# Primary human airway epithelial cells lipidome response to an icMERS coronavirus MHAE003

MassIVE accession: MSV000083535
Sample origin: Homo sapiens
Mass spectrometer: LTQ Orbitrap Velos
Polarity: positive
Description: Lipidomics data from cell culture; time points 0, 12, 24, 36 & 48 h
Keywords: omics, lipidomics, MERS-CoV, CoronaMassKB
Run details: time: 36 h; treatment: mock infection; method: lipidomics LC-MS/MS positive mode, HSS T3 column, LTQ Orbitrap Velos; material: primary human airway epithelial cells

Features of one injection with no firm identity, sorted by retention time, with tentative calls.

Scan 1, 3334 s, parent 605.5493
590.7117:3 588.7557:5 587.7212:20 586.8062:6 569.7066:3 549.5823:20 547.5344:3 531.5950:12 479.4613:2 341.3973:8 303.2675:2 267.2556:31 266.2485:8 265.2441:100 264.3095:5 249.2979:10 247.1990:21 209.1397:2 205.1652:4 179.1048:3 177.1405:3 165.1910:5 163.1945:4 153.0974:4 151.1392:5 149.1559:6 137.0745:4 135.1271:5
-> Ion formula probably C39H73O4+.

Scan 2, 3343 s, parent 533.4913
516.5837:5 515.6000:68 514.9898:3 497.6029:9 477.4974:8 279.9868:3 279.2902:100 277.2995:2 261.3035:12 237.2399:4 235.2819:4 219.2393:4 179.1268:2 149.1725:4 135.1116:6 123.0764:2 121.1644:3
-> The ion is C35H65O3+. A better scan would help confirm this. Much of the strong signal is not assigned to this ion.

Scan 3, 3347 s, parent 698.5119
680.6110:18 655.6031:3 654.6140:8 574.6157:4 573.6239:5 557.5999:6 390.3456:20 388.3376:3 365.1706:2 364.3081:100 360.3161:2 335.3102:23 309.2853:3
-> The ion is C39H73NO7P+. A better scan would help confirm this.

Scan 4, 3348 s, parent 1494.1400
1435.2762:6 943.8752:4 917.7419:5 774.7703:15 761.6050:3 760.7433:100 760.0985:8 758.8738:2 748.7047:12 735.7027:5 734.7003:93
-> Ion formula probably C80H164N2NaO16P2+. This ion alone may not settle the call. Much of the strong signal is not assigned to this ion.

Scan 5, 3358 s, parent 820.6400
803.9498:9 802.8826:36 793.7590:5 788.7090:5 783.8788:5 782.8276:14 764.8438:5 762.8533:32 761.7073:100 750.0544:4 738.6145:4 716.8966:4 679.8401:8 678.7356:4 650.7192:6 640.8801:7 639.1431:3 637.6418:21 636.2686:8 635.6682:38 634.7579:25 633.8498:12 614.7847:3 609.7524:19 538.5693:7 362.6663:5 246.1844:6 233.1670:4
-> Ion formula probably C45H91NO9P+. A better scan would help confirm this. Much of the strong signal is not assigned to this ion.

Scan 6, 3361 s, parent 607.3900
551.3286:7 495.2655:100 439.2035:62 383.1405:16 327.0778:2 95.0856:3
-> Likely formula C38H55O4P ([M+H]+, ion C38H56O4P+). Likely class: Organic phosphoric acids and derivatives.
Possible structures for C38H55O4P [M+H]+ (probability): 0.16 CC(C)(C)c1ccc(OP(=O)(Oc2ccc(C(C)(C)C)cc2C(C)(C)C)Oc2ccc(C(C)(C)C)cc2C(C)(C)C)cc1 (in silico) | 0.04 (2-tert-butylphenyl) bis(2,4-ditert-butylphenyl) phosphate, CC(C)(C)c1ccc(OP(=O)(Oc2ccccc2C(C)(C)C)Oc2ccc(C(C)(C)C)cc2C(C)(C)C)c(C(C)(C)C)c1 | 0.80 not listed
Peak assignments: 551.3286 C34H48O4P+ (loss of C4H8) | 495.2655 C30H40O4P+ (loss of C8H16) | 439.2035 C26H32O4P+ (loss of C12H24) | 383.1405 C22H24O4P+

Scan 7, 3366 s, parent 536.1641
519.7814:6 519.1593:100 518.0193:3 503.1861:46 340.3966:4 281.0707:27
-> Likely siloxane background ion. A better scan would help confirm this.

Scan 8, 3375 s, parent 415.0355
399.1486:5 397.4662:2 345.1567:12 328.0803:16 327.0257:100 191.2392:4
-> Likely inorganic or metal-containing ion. A better scan would help confirm this.

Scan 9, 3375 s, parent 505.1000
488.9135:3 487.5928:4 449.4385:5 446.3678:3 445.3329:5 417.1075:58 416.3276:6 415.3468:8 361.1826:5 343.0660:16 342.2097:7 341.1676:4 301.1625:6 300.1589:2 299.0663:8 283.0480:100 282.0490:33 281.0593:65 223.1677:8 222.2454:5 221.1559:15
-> Likely siloxane background ion. A better scan would help confirm this.

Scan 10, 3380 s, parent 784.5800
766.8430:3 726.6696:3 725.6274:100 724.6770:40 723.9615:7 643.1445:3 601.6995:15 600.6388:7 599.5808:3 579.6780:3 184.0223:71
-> Ion formula probably C44H83NO8P+. A better scan would help confirm this. Much of the strong signal is not assigned to this ion.

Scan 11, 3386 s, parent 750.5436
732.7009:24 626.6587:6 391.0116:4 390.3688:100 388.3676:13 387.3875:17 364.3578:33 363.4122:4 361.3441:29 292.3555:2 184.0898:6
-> The ion is C43H77NO7P+. A better scan would help confirm this. Much of the strong signal is not assigned to this ion.

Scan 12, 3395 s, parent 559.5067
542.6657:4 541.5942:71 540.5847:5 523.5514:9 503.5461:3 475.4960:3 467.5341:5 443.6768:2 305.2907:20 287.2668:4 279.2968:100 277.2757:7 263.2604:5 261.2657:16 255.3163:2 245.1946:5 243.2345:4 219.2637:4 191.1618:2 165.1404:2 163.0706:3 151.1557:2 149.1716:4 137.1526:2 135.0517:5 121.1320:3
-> Ion formula probably C37H67O3+. This ion alone may not settle the call. Much of the strong signal is not assigned to this ion.

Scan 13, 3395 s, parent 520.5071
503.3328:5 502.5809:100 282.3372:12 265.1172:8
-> Ion formula probably C34H66NO2+. Much of the strong signal is not assigned to this ion.

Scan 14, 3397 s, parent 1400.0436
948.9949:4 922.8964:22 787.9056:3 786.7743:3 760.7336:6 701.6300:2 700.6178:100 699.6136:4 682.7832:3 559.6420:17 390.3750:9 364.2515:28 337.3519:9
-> Ion formula probably C78H149N2O14P2+. This ion alone may not settle the call. Much of the strong signal is not assigned to this ion.

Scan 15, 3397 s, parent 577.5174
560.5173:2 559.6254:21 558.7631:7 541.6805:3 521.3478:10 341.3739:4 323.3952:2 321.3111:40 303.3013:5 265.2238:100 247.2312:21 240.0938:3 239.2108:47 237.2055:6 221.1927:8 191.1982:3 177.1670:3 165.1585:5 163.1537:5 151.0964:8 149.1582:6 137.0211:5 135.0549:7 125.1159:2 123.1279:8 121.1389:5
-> The ion is C37H69O4+. A better scan would help confirm this. Much of the strong signal is not assigned to this ion.

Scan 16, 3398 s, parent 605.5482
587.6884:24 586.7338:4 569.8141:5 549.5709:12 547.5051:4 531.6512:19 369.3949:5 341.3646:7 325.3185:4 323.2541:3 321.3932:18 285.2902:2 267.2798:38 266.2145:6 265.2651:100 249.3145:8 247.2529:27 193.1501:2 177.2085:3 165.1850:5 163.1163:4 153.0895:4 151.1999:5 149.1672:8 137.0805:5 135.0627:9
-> Ion formula probably C39H73O4+. A better scan would help confirm this.

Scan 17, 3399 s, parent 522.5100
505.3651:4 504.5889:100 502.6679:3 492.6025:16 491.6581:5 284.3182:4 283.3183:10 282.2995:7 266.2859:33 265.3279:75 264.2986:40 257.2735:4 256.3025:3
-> Likely inorganic or metal-containing ion. A better scan would help confirm this.

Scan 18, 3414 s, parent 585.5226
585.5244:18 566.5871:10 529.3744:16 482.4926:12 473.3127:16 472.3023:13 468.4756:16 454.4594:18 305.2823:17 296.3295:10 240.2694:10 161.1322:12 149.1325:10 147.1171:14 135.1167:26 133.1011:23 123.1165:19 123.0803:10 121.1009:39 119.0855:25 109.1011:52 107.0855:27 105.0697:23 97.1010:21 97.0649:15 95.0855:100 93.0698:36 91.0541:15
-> Ion formula probably C39H69O3+. This ion alone may not settle the call.
Peak assignments: 585.5244 C39H69O3+ (precursor) | 305.2823 C21H37O+ | 161.1322 C12H17+ | 149.1325 C11H17+ | 147.1171 C11H15+ | 135.1167 C10H15+ | 133.1011 C10H13+ | 123.1165 C9H15+ | 123.0803 C8H11O+ | 121.1009 C9H13+ | 119.0855 C9H11+ | 109.1011 C8H13+ | 107.0855 C8H11+ | 105.0697 C8H9+ | 97.1010 C7H13+ | 97.0649 C6H9O+ | 95.0855 C7H11+ | 93.0698 C7H9+ | 91.0541 C7H7+

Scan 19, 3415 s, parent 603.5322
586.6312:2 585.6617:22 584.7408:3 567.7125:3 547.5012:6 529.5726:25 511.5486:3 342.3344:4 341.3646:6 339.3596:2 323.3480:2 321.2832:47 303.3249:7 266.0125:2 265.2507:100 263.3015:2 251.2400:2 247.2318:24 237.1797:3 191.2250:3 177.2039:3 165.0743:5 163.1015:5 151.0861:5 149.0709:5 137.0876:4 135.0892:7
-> The ion is C39H71O4+.
